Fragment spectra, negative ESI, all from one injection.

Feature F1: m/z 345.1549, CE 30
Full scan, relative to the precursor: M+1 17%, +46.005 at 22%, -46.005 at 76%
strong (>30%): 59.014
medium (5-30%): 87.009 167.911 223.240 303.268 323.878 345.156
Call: Best ion formula, uncertain: C16H25O8-. Retention time: 28.5 min.
Peak formulas, by exact mass: 345.156 C16H25O8- (precursor) | 87.009 C3H3O3- | 59.014 C2H3O2-

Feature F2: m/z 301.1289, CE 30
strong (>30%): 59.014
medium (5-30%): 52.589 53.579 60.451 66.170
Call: Ion formula C14H21O7-; adduct and structure open. This scan alone may not settle the call. The spectrum may be mixed. Retention time: 28.5 min.
Peak formulas, by exact mass: 59.014 C2H3O2-

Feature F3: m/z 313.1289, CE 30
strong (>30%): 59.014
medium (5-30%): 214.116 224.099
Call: Ion formula C15H21O7-; adduct and structure open. This scan alone may not settle the call. The spectrum may be mixed. Retention time: 28.5 min.
Peak formulas, by exact mass: 59.014 C2H3O2-

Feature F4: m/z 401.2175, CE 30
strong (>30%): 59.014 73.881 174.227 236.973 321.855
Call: Best ion formula, uncertain: C20H33O8-. Some main peaks are unassigned, so the spectrum may be mixed. The spectrum may be mixed. Retention time: 28.5 min.

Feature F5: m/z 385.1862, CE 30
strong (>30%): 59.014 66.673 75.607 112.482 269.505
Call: Ion formula C19H29O8-; adduct and structure open. This scan alone may not settle the call. Some main peaks are unassigned, so the spectrum may be mixed. The spectrum may be mixed. Retention time: 28.5 min.

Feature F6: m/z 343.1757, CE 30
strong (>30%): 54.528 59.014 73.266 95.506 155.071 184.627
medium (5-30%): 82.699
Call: Ion formula C17H27O7-; adduct and structure open. This scan alone may not settle the call. Some main peaks are unassigned, so the spectrum may be mixed. The spectrum may be mixed. Retention time: 28.5 min.

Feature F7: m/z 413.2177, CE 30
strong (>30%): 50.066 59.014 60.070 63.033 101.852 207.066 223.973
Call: Best ion formula, uncertain: C21H33O8-. This scan alone may not settle the call. Some main peaks are unassigned, so the spectrum may be mixed. The spectrum may be mixed. Retention time: 28.5 min.

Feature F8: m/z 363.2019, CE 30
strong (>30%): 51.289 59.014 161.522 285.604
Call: Ion formula C17H31O8-; adduct and structure open. This scan alone may not settle the call. Some main peaks are unassigned, so the spectrum may be mixed. The spectrum may be mixed. Retention time: 28.5 min.

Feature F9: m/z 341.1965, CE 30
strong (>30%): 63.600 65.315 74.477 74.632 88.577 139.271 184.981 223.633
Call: Best ion formula, uncertain: C18H29O6-. This scan alone may not settle the call. Some main peaks are unassigned, so the spectrum may be mixed. The spectrum may be mixed. Retention time: 28.5 min.

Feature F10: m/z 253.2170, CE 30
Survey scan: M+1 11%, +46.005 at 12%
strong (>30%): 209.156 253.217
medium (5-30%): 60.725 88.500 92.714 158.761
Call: Ion formula C16H29O2-; adduct and structure open. This scan alone may not settle the call. Retention time: 28.5 min.

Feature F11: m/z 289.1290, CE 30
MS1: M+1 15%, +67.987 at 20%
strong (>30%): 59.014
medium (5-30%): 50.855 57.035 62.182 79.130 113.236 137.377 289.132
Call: Best ion formula, uncertain: C13H21O7-. Retention time: 28.5 min.

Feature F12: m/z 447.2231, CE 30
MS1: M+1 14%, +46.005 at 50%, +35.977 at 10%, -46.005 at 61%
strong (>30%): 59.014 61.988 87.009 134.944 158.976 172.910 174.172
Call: Best ion formula, uncertain: C21H35O10-. This scan alone may not settle the call. Some main peaks are unassigned, so the spectrum may be mixed. Retention time: 28.5 min.

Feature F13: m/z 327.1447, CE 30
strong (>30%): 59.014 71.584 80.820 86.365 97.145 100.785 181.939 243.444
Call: Best ion formula, uncertain: C16H23O7-. This scan alone may not settle the call. Some main peaks are unassigned, so the spectrum may be mixed. The spectrum may be mixed. Retention time: 28.5 min.

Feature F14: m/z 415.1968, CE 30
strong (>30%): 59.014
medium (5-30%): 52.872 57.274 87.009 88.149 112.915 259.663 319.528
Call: Best ion formula, uncertain: C20H31O9-. Some main peaks are unassigned, so the spectrum may be mixed. The spectrum may be mixed. Retention time: 28.5 min.

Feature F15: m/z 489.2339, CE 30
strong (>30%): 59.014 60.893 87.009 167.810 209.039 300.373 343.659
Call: Best ion formula, uncertain: C23H37O11-. Another ion of the same compound would help confirm this. Some main peaks are unassigned, so the spectrum may be mixed. The spectrum may be mixed. Retention time: 28.5 min.

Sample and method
Sample origin: Caenorhabditis elegans
Mass spectrometer: Thermo Orbitrap ID-X Tribrid
Genotype: wild type
Method: negative mode lipidomics, C18
Time: day 1 adult
Medium: NGM plates with OP50, 51 mM NaCl
Material: whole worms (day 1 adults)
Sample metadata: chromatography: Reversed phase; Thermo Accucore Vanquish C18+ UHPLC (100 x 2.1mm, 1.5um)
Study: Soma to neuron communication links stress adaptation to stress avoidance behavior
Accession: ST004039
